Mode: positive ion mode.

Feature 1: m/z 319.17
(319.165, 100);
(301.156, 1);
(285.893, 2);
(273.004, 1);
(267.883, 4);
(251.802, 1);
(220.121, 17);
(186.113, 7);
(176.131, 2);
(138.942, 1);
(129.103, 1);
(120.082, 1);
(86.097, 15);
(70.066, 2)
Small ions: 86.097 C5H12N+, 70.066 C4H8N+. Often a marker: 86.097 (leucine or isoleucine immonium); isomers are possible. Retention 610 s.

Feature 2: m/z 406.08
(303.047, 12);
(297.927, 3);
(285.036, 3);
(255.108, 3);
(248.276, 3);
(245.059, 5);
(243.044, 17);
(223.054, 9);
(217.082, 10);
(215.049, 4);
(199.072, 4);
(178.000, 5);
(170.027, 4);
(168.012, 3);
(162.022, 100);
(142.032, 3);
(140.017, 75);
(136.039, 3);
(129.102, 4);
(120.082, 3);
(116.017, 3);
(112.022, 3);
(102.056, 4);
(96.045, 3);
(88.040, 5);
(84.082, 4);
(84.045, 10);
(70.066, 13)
Small ions: 88.040 C3H6NO2+, 84.045 C4H6NO+, 70.066 C4H8N+. Retention 610 s.

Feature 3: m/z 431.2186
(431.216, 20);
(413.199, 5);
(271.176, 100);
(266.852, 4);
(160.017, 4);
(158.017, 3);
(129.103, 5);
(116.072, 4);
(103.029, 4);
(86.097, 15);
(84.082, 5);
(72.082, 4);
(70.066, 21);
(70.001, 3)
Small ions: 86.097 C5H12N+, 84.082 C5H10N+, 70.066 C4H8N+. Often a marker: 86.097 (leucine or isoleucine immonium), 70.066 (proline immonium); isomers are possible. Retention 612 s.

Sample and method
Species: Streptomyces coelicolor
Instrument: Diones UltiMate 3000
Study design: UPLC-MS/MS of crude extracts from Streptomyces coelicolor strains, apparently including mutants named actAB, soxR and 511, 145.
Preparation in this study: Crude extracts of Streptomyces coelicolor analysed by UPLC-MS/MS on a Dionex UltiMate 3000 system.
Study: Streptomyces data August 2019
